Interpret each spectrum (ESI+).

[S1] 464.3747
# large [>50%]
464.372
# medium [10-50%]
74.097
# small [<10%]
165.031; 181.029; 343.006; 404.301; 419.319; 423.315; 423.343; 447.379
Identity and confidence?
Ion formula probably C28H50NO4+. A better scan would help confirm this. tR 5.1 min.

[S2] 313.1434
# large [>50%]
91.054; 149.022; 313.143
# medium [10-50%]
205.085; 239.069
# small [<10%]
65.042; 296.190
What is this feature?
Composition C19H21O4+; not identified further. Class: Benzene and substituted derivatives. A better scan would help confirm this. tR 5.1 min.
Peak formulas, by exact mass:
m/z 91.054 C7H7+
m/z 205.085 C12H13O3+
m/z 239.069 C15H11O3+ (C4H10O lost)
m/z 313.143 C19H21O4+ precursor

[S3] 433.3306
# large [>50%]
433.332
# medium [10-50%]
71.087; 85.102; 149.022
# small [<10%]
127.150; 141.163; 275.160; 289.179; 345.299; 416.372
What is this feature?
Likely formula C27H44O4 ([M+H]+, ion C27H45O4+). Class: Benzene and substituted derivatives. A better scan would help confirm this. tR 5.1 min.
Peak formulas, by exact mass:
m/z 71.087 C5H11+
m/z 85.102 C6H13+
m/z 141.163 C10H21+
m/z 149.022 C8H5O3+
m/z 289.179 C18H25O3+
m/z 345.299 C20H41O4+ (C7H4 lost)
m/z 433.332 C27H45O4+ precursor
Possible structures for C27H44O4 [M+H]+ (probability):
2-O-decyl 1-O-nonyl benzene-1,2-dicarboxylate, CCCCCCCCCCOC(=O)c1ccccc1C(=O)OCCCCCCCCC 13%
none of these 87%

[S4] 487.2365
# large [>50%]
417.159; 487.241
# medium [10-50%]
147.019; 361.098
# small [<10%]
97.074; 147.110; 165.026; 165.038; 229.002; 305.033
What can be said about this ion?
Likely formula C24H40O6P2 ([M+H]+, ion C24H41O6P2+). tR 5.2 min.
Peak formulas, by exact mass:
m/z 147.019 C5H8O3P+
m/z 229.002 C5H11O6P2+
m/z 305.033 C11H15O6P2+
m/z 361.098 C15H23O6P2+
m/z 417.159 C19H31O6P2+ (C5H10 lost)
m/z 487.241 C24H41O6P2+ precursor
Possible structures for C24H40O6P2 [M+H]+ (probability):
CC(C)(C)COP1OCC2(CO1)COP(Oc1ccc(C(C)(C)C)cc1C(C)(C)C)OC2 (in silico) 20%
none of these 80%

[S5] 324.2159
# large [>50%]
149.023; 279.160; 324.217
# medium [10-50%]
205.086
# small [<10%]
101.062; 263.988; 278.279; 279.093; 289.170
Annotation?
Composition C18H30NO4+; not identified further. A better scan would help confirm this. tR 5.2 min.
Peak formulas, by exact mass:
m/z 149.023 C8H5O3+
m/z 279.160 C16H23O4+ (C2H7N lost)
m/z 324.217 C18H30NO4+ precursor

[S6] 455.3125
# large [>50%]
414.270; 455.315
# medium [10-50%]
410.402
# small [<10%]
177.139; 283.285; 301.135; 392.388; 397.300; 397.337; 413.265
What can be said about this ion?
Composition C27H44NaO4+; not identified further. This ion alone may not settle the call. tR 5.2 min.

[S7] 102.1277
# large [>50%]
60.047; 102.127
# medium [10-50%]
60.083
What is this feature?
Ion formula probably C6H16N+. tR 5.2 min.

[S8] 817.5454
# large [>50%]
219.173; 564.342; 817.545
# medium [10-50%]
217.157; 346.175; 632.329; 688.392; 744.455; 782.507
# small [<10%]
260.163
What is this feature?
Likely formula C48H69N3O7 ([M+NH4]+, ion C48H73N4O7+). Class: Benzene and substituted derivatives. tR 5.3 min.
Peak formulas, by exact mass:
m/z 219.173 C15H23O+
m/z 260.163 C16H22NO2+
m/z 346.175 C18H24N3O4+
m/z 564.342 C33H46N3O5+
m/z 632.329 C36H46N3O7+
m/z 688.392 C40H54N3O7+
m/z 744.455 C44H62N3O7+ (C4H11N lost)
m/z 782.507 C48H68N3O6+ (H2O + NH3 lost)
m/z 817.545 C48H73N4O7+ precursor
Possible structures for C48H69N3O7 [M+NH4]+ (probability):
CC(C)(C)c1cc(Cn2c(=O)n(Cc3cc(C(C)(C)C)c(O)c(C(C)(C)C)c3)c(=O)n(C(O)c3cc(C(C)(C)C)c(O)c(C(C)(C)C)c3)c2=O)cc(C(C)(C)C)c1O (in silico) 12%
CC(C)(C)c1cc(Cn2c(=O)n(Cc3cc(C(C)(C)C)c(O)c(C(C)(C)C)c3)c(=O)n(Cc3cc(C(C)(C)C)c(O)c(C(C)(C)CO)c3)c2=O)cc(C(C)(C)C)c1O (in silico) 4%
none of these 84%

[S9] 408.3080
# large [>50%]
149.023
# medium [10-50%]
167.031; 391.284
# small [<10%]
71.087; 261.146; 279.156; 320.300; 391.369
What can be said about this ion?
Likely formula C24H38O4 ([M+NH4]+, ion C24H42NO4+). Class: Benzene and substituted derivatives. tR 5.3 min.
Peak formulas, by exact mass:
m/z 149.023 C8H5O3+
m/z 391.284 C24H39O4+ (NH3 lost)
Possible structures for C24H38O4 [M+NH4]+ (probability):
Bis(2-ethylhexyl) terephthalate, CCCCC(CC)COC(=O)c1ccc(C(=O)OCC(CC)CCCC)cc1 30%
bis(2-ethylhexyl) benzene-1,3-dicarboxylate, CCCCC(CC)COC(=O)c1cccc(C(=O)OCC(CC)CCCC)c1 9%
dioctyl benzene-1,4-dicarboxylate, CCCCCCCCOC(=O)c1ccc(C(=O)OCCCCCCCC)cc1 6%
bis(6-methylheptyl) benzene-1,3-dicarboxylate, CC(C)CCCCCOC(=O)c1cccc(C(=O)OCCCCCC(C)C)c1 4%
dioctyl benzene-1,3-dicarboxylate, CCCCCCCCOC(=O)c1cccc(C(=O)OCCCCCCCC)c1 4%
none of these 47%

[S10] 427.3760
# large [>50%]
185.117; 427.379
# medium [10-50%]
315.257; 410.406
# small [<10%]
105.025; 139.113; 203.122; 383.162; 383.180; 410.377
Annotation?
Composition C26H51O4+; not identified further. A better scan would help confirm this. tR 5.3 min.

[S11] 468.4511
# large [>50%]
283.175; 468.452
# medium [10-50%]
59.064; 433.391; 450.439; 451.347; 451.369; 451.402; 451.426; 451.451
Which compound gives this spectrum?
Neutral losses: NH3 to 451.426, H2O to 450.439. tR 5.3 min.

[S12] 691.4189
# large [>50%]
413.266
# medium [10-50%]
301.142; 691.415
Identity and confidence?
Ion formula probably C40H60NaO8+. tR 5.3 min.

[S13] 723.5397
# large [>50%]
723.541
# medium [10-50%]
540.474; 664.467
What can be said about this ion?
A weak lead: SM 34:2;O2, C39H77N2O6P, [M+Na]+. tR 5.3 min.
Peak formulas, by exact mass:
m/z 664.467 C36H68NNaO6P+ (C3H9N lost)
m/z 723.541 C39H77N2NaO6P+ precursor

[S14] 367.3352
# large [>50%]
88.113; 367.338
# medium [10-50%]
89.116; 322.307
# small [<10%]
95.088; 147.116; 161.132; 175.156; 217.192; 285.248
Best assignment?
Ion formula probably C27H43+. This ion alone may not settle the call. tR 5.4 min.

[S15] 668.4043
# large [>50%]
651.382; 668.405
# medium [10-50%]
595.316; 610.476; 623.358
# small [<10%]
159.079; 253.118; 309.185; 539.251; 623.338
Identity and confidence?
Formula candidates: C41H54N3O5+ (75% of fragment height). tR 5.4 min.

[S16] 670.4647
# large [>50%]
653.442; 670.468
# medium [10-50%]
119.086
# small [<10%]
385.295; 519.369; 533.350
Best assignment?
Likely formula C40H60O7 ([M+NH4]+, ion C40H64NO7+). tR 5.4 min.
Peak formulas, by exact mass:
m/z 119.086 C9H11+
m/z 519.369 C31H51O6+
m/z 653.442 C40H61O7+ (NH3 lost)
m/z 670.468 C40H64NO7+ precursor
Possible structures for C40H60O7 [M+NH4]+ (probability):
CCCCCCCCCCCCCCCCCC(=O)OCC(O)C1OC(c2ccc(C)cc2)OC2COC(c3ccc(C)cc3)OC21 30%
CCCCCCCCCCCCCCCCCC(=O)OCC(O)C1OC(c2ccc(C)c(C)c2)OC2COC(c3ccccc3)OC21 (in silico) 3%
CCCCCCCCCCCCCCCC(=O)OCC(O)C1OC(c2ccc(CC)cc2)OC2COC(c3ccc(CC)cc3)OC21 (in silico) 3%
none of these 64%

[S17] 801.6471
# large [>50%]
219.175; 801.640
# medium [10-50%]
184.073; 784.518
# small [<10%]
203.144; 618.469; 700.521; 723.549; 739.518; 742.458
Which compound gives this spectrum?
Ion formula probably C45H90N2O7P+. A better scan would help confirm this. tR 5.4 min.
Peak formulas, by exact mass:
m/z 184.073 C5H15NO4P+
m/z 219.175 C15H23O+
m/z 801.640 C45H90N2O7P+ precursor

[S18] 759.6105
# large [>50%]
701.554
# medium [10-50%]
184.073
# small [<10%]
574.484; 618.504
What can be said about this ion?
Ion formula probably C44H85N2NaO4P+. A better scan would help confirm this. tR 5.4 min.

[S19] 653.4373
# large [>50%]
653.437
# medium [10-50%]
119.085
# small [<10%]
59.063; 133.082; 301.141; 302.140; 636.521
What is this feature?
Ion formula probably C40H61O7+. This ion alone may not settle the call. tR 5.5 min.
Peak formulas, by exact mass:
m/z 119.085 C9H11+
m/z 301.141 C18H21O4+
m/z 653.437 C40H61O7+ precursor

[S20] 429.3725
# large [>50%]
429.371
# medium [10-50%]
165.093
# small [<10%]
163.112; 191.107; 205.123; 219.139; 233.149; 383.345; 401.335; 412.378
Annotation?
Composition C29H49O2+; not identified further. tR 5.5 min.

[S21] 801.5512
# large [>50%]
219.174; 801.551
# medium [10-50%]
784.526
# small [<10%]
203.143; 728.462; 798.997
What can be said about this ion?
[M+NH4]+ of C48H69N3O6; best candidate, uncertain: Irganox 3114, CC(C)(C)c1cc(Cn2c(=O)n(Cc3cc(C(C)(C)C)c(O)c(C(C)(C)C)c3)c(=O)n(Cc3cc(C(C)(C)C)c(O)c(C(C)(C)C)c3)c2=O)cc(C(C)(C)C)c1O. Class: Benzene and substituted derivatives. tR 5.5 min.
Peak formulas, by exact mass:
m/z 203.143 C14H19O+
m/z 219.174 C15H23O+
m/z 728.462 C44H62N3O6+ (C4H11N lost)
m/z 784.526 C48H70N3O6+ (NH3 lost)
m/z 801.551 C48H73N4O6+ precursor
Possible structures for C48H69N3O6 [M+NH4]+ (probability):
Irganox 3114, CC(C)(C)c1cc(Cn2c(=O)n(Cc3cc(C(C)(C)C)c(O)c(C(C)(C)C)c3)c(=O)n(Cc3cc(C(C)(C)C)c(O)c(C(C)(C)C)c3)c2=O)cc(C(C)(C)C)c1O 66%
none of these 34%

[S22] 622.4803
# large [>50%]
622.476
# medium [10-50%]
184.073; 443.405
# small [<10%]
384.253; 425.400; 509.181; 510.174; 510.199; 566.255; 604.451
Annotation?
Likely formula C33H68NO7P ([M+H]+, ion C33H69NO7P+). tR 5.6 min.

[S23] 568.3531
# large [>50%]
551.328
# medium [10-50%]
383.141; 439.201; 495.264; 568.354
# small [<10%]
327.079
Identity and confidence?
Likely formula C34H47O4P ([M+NH4]+, ion C34H51NO4P+). tR 5.6 min.
Peak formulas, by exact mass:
m/z 327.079 C18H16O4P+
m/z 383.141 C22H24O4P+
m/z 439.201 C26H32O4P+
m/z 495.264 C30H40O4P+ (C4H11N lost)
m/z 551.328 C34H48O4P+ (NH3 lost)
m/z 568.354 C34H51NO4P+ precursor
Possible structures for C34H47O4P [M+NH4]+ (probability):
bis(2,4-ditert-butylphenyl) phenyl phosphate, CC(C)(C)c1ccc(OP(=O)(Oc2ccccc2)Oc2ccc(C(C)(C)C)cc2C(C)(C)C)c(C(C)(C)C)c1 22%
CC(C)(C)c1ccc(OP(=O)(Oc2ccc(C(C)(C)C)cc2)Oc2ccc(C(C)(C)C)cc2C(C)(C)C)cc1 (in silico) 12%
none of these 66%

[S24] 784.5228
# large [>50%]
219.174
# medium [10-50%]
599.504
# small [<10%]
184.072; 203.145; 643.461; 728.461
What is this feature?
Likely formula C48H69N3O6 ([M+H]+, ion C48H70N3O6+). Class: Benzene and substituted derivatives. tR 5.6 min.
Peak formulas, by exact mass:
m/z 219.174 C15H23O+
Possible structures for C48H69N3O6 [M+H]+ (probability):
Irganox 3114, CC(C)(C)c1cc(Cn2c(=O)n(Cc3cc(C(C)(C)C)c(O)c(C(C)(C)C)c3)c(=O)n(Cc3cc(C(C)(C)C)c(O)c(C(C)(C)C)c3)c2=O)cc(C(C)(C)C)c1O 30%
none of these 70%

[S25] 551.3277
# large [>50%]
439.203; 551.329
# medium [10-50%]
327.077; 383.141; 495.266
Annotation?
[M+H]+ of C34H47O4P; best candidate, uncertain: bis(2,4-ditert-butylphenyl) phenyl phosphate, CC(C)(C)c1ccc(OP(=O)(Oc2ccccc2)Oc2ccc(C(C)(C)C)cc2C(C)(C)C)c(C(C)(C)C)c1. Class: Organic phosphoric acids and derivatives. tR 5.7 min.
Peak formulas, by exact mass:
m/z 327.077 C18H16O4P+
m/z 383.141 C22H24O4P+
m/z 439.203 C26H32O4P+
m/z 495.266 C30H40O4P+ (C4H8 lost)
m/z 551.329 C34H48O4P+ precursor
Possible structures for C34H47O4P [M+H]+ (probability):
bis(2,4-ditert-butylphenyl) phenyl phosphate, CC(C)(C)c1ccc(OP(=O)(Oc2ccccc2)Oc2ccc(C(C)(C)C)cc2C(C)(C)C)c(C(C)(C)C)c1 55%
none of these 45%

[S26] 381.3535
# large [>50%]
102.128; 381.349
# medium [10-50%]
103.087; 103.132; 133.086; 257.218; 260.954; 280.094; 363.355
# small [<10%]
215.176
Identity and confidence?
Low-mass fragments fit 103.087 C4H11N2O+, 102.128 C6H16N+. tR 5.7 min.

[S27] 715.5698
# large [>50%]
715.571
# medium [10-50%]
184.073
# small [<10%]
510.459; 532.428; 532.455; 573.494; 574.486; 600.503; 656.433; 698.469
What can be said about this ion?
Probably SM 35:2;O2, C40H79N2O6P, as [M+H]+. tR 5.8 min.
Peak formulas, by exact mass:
m/z 184.073 C5H15NO4P+
m/z 715.571 C40H80N2O6P+ precursor

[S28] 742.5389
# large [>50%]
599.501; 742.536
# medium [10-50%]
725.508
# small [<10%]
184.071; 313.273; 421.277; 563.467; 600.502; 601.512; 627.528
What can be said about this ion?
Ion formula probably C41H77NO8P+. Class: Glycerophospholipids. tR 5.8 min.
Peak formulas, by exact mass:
m/z 313.273 C19H37O3+
m/z 563.467 C35H63O5+
m/z 599.501 C39H67O4+
m/z 725.508 C41H74O8P+ (NH3 lost)
m/z 742.536 C41H77NO8P+ precursor

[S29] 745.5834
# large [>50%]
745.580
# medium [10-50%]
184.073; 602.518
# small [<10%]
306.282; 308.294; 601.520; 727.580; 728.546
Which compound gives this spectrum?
A weak lead: SM 36:2;O3, C41H82N2O7P, [M]+. tR 5.9 min.
Peak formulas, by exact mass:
m/z 184.073 C5H15NO4P+
m/z 308.294 C20H38NO+
m/z 745.580 C41H82N2O7P+ precursor

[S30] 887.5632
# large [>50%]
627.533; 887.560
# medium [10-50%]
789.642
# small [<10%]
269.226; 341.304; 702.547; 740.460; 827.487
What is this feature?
Likely formula C47H83O13P ([M+H]+, ion C47H84O13P+). Class: Glycerophospholipids. tR 5.9 min.
Peak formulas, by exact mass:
m/z 341.304 C21H41O3+
m/z 627.533 C41H71O4+
m/z 887.560 C47H84O13P+ precursor

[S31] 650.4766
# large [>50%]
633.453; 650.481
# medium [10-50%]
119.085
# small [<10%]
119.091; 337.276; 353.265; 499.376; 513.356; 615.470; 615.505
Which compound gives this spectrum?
Neutral losses: NH3 to 633.453. Low-mass fragments fit 119.085 C9H11+. tR 5.9 min.

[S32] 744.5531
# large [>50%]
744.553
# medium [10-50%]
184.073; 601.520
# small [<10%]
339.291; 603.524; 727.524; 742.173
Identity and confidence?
Ion formula probably C41H79NO8P+. Class: Glycerophospholipids. tR 6.0 min.
Peak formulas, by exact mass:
m/z 184.073 C5H15NO4P+
m/z 601.520 C39H69O4+
m/z 727.524 C41H76O8P+ (NH3 lost)
m/z 744.553 C41H79NO8P+ precursor

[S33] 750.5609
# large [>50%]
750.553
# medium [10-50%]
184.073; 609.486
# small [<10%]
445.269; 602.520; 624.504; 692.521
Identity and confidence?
Formula candidates: C40H81NO9P+ (100% of fragment height). tR 6.0 min.

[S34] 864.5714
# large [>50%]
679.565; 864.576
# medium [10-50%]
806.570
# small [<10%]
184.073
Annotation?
Probably PS 42:6, C48H82NO10P, as [M+H]+. tR 6.0 min.
Peak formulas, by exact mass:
m/z 806.570 C46H81NO8P+ (C2H2O2 lost)
m/z 864.576 C48H83NO10P+ precursor

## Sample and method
Source: Mus musculus
Time: 16 weeks of age
Strain: C57BL/6
Treatment: high-fat diet
Material: sciatic nerve
Study: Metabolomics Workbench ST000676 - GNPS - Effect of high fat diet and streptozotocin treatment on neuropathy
